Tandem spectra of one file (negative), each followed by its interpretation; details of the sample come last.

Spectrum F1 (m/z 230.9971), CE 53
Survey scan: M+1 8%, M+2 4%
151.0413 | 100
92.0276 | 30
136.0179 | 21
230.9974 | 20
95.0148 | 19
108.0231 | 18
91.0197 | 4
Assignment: Precursor loses SO3 to 151.0413. Fragments: 151.0413 C8H7O3-, 95.0148 C5H3O2-. Best ion formula, uncertain: C8H7O6S-. (p = 0.89). Retention time: 0.9 min.
Chance of each structure for C8H8O6S [M-H]-: methyl-4-hydroxybenzoate O-sulfate, COC(=O)c1ccc(OS(=O)(=O)O)cc1, p=0.19; Vanillin-4-sulfate, COc1cc(C=O)ccc1OS(=O)(=O)O, p=0.04; other, p=0.77

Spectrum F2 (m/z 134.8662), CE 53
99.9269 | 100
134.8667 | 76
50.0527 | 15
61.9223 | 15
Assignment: Reads as inorganic or metal-containing ion. (p = 0.80) The spectrum may be mixed. Retention time: 0.2 min.

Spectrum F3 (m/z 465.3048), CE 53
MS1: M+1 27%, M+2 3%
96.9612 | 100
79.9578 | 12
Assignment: [M-H]- of C27H46O4S; best candidate, uncertain: cholesterol sulfate, CC(C)CCCC(C)C1CCC2C3CC=C4CC(OS(=O)(=O)O)CCC4(C)C3CCC12C. Class: Steroids and steroid derivatives. (p = 0.52). Retention time: 0.9 min.
Chance of each structure for C27H46O4S [M-H]-: cholesterol sulfate, CC(C)CCCC(C)C1CCC2C3CC=C4CC(OS(=O)(=O)O)CCC4(C)C3CCC12C, p=0.52; other, p=0.48

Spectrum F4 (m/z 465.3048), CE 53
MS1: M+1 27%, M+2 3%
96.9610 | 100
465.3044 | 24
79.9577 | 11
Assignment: Likely cholesterol sulfate, CC(C)CCCC(C)C1CCC2C3CC=C4CC(OS(=O)(=O)O)CCC4(C)C3CCC12C or a close isomer (C27H46O4S, [M-H]-). Class: Steroids and steroid derivatives. (p = 0.84). Retention time: 0.9 min.
Chance of each structure for C27H46O4S [M-H]-: cholesterol sulfate, CC(C)CCCC(C)C1CCC2C3CC=C4CC(OS(=O)(=O)O)CCC4(C)C3CCC12C, p=0.32; other, p=0.68

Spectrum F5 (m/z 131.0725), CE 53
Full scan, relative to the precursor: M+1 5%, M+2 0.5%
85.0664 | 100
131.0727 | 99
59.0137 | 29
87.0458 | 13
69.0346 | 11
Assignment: Precursor loses CH2O2 to 85.0664. Formula: undetermined. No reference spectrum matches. Retention time: 1.4 min.

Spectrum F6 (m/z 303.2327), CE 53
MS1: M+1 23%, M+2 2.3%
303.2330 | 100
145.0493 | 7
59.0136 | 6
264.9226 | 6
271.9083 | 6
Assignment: Best ion formula, uncertain: C20H31O2-. Retention time: 0.9 min.

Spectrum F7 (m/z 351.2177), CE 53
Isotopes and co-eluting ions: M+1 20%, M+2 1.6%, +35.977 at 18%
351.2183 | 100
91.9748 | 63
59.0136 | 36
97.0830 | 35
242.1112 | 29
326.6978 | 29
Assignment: Ion formula C20H31O5-; adduct and structure open. This scan alone may not settle the call. (p = 0.95). Retention time: 1.2 min.

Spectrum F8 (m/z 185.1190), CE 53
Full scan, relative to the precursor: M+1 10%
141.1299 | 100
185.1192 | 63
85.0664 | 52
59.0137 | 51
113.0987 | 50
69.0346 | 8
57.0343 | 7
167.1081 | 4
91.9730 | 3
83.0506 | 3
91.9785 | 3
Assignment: Precursor loses CO2 to 141.1299. Formula: undetermined. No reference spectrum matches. Retention time: 1.0 min.

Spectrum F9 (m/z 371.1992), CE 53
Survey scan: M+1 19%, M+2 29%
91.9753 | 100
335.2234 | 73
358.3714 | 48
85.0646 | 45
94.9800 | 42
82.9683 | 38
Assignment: Precursor loses HCl to 335.2234. Best ion formula, uncertain: C20H32ClO4-. This scan alone may not settle the call. Some main peaks are unassigned, so the spectrum may be mixed. Retention time: 1.3 min.

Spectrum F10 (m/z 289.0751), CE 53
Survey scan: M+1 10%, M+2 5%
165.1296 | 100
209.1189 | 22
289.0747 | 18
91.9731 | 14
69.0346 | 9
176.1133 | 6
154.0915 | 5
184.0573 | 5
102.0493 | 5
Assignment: Precursor loses SO3 to 209.1189. Best ion formula, uncertain: C12H17O6S-. This scan alone may not settle the call. (p = 0.76). Retention time: 0.7 min.

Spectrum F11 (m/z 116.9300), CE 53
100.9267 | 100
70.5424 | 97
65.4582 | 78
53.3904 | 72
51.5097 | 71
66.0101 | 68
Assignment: Reads as inorganic or metal-containing ion. This scan alone may not settle the call. (p = 0.77). Retention time: 0.4 min.

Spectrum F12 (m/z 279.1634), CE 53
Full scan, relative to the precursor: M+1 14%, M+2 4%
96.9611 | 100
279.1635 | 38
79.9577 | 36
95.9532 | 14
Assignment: Likely calcium adduct ion: CaC15H27O2-. (p = 0.83). Retention time: 0.8 min.

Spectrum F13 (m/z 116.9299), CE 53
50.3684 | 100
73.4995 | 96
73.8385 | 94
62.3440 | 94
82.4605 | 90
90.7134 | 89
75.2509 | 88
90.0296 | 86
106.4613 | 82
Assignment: Reads as inorganic or metal-containing ion. This scan alone may not settle the call. (p = 0.78) The spectrum may be mixed. Retention time: 0.6 min.

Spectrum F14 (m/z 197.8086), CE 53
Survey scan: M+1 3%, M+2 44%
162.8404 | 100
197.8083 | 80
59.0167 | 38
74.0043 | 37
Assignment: Reads as inorganic or metal-containing ion. This scan alone may not settle the call. (p = 0.78). Retention time: 0.2 min.

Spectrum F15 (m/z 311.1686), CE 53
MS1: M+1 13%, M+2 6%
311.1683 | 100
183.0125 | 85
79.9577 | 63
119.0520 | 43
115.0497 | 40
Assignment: Tentatively C11-LAS, CCCCCCC(CCCC)c1ccc(S(=O)(=O)O)cc1 or a related isomer (C17H28O3S, [M-H]-). Class: Benzene and substituted derivatives. (p = 0.64). Retention time: 0.3 min.
Chance of each structure for C17H28O3S [M-H]-: 4-undecan-3-ylbenzenesulfonic acid, CCCCCCCCC(CC)c1ccc(S(=O)(=O)O)cc1, p=0.12; C11-LAS, CCCCCCC(CCCC)c1ccc(S(=O)(=O)O)cc1, p=0.05; 4-undecan-6-ylbenzenesulfonic acid, CCCCCC(CCCCC)c1ccc(S(=O)(=O)O)cc1, p=0.04; other, p=0.79

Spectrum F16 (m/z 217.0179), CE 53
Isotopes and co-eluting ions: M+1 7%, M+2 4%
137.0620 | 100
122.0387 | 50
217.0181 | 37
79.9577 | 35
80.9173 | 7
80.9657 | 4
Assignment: Precursor loses SO3 to 137.0620. C8H9O5S-; most likely C8H10O5S as [M-H]-. No structure assigned. Class: Organic sulfuric acids and derivatives. (p = 0.87). Retention time: 1.0 min.
Chance of each structure for C8H10O5S [M-H]-: 2-methoxy-4-methylphenol sulfate, COc1cc(C)ccc1OS(=O)(=O)O, p=0.22; other, p=0.78

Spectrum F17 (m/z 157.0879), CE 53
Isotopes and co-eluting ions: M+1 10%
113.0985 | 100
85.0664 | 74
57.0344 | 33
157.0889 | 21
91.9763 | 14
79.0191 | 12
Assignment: Precursor loses CO2 to 113.0985. Best ion formula, uncertain: C8H13O3-. (p = 0.81). Retention time: 1.2 min.
Chance of each structure for C8H14O3 [M-H]-: 3-Oxooctanoic acid, CCCCCC(=O)CC(=O)O, p=0.09; 3-Oxovalproic acid, CCCC(C(=O)O)C(=O)CC, p=0.04; other, p=0.87

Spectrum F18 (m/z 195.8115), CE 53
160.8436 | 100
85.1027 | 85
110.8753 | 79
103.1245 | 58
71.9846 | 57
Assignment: Reads as inorganic or metal-containing ion. (p = 0.65). Retention time: 0.6 min.

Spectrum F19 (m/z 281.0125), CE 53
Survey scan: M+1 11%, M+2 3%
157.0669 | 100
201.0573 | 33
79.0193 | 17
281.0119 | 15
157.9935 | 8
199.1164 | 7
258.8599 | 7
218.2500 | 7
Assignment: Precursor loses SO3 to 201.0573. Best ion formula, uncertain: C12H9O6S-. (p = 0.64). Retention time: 1.2 min.

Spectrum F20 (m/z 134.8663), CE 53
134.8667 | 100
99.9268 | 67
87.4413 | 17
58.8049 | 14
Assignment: Reads as inorganic or metal-containing ion. This scan alone may not settle the call. (p = 0.78) The spectrum may be mixed. Retention time: 0.6 min.

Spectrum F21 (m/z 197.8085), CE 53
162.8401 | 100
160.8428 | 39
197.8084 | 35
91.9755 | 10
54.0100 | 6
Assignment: Reads as inorganic or metal-containing ion. This scan alone may not settle the call. (p = 0.78). Retention time: 1.1 min.

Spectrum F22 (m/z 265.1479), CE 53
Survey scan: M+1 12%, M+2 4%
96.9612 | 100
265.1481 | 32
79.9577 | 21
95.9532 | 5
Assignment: Tentatively Dodecyl sulfate, CCCCCCCCCCCCOS(=O)(=O)O or a related isomer (C12H26O4S, [M-H]-). Class: Organic sulfuric acids and derivatives. (p = 0.61). Retention time: 0.9 min.
Chance of each structure for C12H26O4S [M-H]-: Dodecyl sulfate, CCCCCCCCCCCCOS(=O)(=O)O, p=0.61; other, p=0.39

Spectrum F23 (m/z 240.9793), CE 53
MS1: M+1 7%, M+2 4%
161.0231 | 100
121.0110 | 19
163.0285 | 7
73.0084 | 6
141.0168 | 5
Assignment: Precursor loses SO3 to 161.0231. C7H4F3O4S-; most likely C7H5F3O4S as [M-H]-. No structure assigned. Class: Organic sulfuric acids and derivatives. (p = 0.72). Retention time: 1.3 min.

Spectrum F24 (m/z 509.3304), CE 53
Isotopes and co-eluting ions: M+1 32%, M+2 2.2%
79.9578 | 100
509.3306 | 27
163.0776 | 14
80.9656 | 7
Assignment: Peaks explained: 163.0776 C10H11O2-, 80.9656 HO3S-. C29H49O5S-; most likely C29H50O5S as [M-H]-. No structure assigned. Class: Prenol lipids. (p = 0.87). Retention time: 0.7 min.
Chance of each structure for C29H50O5S [M-H]-: Cc1c(C)c2c(c(C)c1OS(=O)(=O)O)CCC(C)(CCCC(C)CCCC(C)CCCC(C)C)O2 (in silico), p=0.21; other, p=0.79

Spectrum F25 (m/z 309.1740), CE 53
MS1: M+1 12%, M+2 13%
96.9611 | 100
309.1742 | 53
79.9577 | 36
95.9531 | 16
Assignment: Tentatively C12-ae1s (tentative), CCCCCCCCCCCCOCCOS(=O)(=O)O or a related isomer (C14H30O5S, [M-H]-). Class: Organic sulfuric acids and derivatives. (p = 0.65). Retention time: 0.9 min.
Chance of each structure for C14H30O5S [M-H]-: C12-ae1s (tentative), CCCCCCCCCCCCOCCOS(=O)(=O)O, p=0.65; other, p=0.35

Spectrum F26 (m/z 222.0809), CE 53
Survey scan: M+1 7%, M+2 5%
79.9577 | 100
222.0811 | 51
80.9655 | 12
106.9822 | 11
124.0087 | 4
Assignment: Reads as inorganic or metal-containing ion. (p = 0.80). Retention time: 1.1 min.

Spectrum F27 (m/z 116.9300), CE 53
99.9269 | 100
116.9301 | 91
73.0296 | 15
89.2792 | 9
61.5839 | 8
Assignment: Reads as inorganic or metal-containing ion. This scan alone may not settle the call. (p = 0.78) The spectrum may be mixed. Retention time: 0.5 min.

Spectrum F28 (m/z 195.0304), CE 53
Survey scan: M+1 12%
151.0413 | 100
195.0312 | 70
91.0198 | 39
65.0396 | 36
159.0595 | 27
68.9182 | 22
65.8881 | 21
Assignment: Precursor loses CO2 to 151.0413. C9H7O5-; most likely C9H8O5 as [M-H]-. No structure assigned. (p = 0.82). Retention time: 1.3 min.
Chance of each structure for C9H8O5 [M-H]-: (3-carboxyoxyphenyl) acetate, CC(=O)Oc1cccc(OC(=O)O)c1, p=0.15; other, p=0.85

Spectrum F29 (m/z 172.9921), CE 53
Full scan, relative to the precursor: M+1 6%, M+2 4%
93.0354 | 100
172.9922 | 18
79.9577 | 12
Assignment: Precursor loses SO3 to 93.0354. C6H5O4S-; most likely C6H6O4S as [M-H]-. No structure assigned. (p = 0.87). Retention time: 1.1 min.
Chance of each structure for C6H6O4S [M-H]-: O-phenolsulfonic acid, O=S(=O)(O)c1ccccc1O, p=0.20; Phenylsulfate, O=S(=O)(O)Oc1ccccc1, p=0.18; Phenolsulfonic acid, O=S(=O)(O)c1ccc(O)cc1, p=0.09; m-Phenolsulfonic acid, O=S(=O)(O)c1cccc(O)c1, p=0.09; 4-oxocyclohexa-1,5-diene-1-sulfonic acid, O=C1C=CC(S(=O)(=O)O)=CC1, p=0.08; other, p=0.36

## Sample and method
Organism or sample type: Rattus norvegicus
Mass spectrometer: Thermo Q Exactive Orbitrap
Study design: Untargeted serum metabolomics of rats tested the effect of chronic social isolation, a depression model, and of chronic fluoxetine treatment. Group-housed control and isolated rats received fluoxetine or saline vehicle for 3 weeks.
This injection: health: control (group housed); time: 3 weeks treatment; dose: 15 mg/kg/day; treatment: fluoxetine; material: serum
Project: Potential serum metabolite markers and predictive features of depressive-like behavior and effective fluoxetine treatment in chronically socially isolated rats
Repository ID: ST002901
